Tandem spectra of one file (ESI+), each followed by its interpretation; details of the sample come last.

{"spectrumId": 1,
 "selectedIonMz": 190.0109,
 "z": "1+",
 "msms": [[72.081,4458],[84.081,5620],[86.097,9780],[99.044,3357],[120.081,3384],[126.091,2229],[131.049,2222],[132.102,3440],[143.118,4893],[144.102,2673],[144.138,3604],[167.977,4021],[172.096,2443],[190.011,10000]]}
Ion formula C7H5NNaO4+; adduct and structure open. Another ion of the same compound would help confirm this. Much of the strong signal is not assigned to this ion. tR 0.5 min.

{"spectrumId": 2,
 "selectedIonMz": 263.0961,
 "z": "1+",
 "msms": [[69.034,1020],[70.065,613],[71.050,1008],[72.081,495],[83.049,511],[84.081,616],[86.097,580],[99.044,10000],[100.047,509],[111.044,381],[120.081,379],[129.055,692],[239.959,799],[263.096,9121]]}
Tentative composition C12H15N4OS+. tR 0.5 min.

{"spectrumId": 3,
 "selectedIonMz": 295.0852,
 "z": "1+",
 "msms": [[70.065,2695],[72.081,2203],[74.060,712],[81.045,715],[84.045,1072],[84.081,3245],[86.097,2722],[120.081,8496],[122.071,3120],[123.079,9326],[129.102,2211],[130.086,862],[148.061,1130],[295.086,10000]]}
Tentative composition C12H15N4O3S+. Confidence 0.72. tR 0.6 min.
Peaks: 295.086: C12H15N4O3S+ (precursor); 130.086: C6H12NO2+; 123.079: C6H9N3+•; 122.071: C6H8N3+; 120.081: C8H10N+; 84.081: C5H10N+; 84.045: C4H6NO+; 81.045: C4H5N2+; 74.060: C3H8NO+; 72.081: C4H10N+; 70.065: C4H8N+
Candidates for C12H14N4O3S [M+H]+, with the chance of each: 0.13 Cc1ncc(Cn2c(C)c(CC(=O)O)sc2=O)c(N)n1 (in silico); 0.87 none of these

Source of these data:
Organism or sample type: Rattus norvegicus
Instrument: Q Exactive
Material: feces
Title: ONR RatStudy
Keywords: Sleep Deprivation
MassIVE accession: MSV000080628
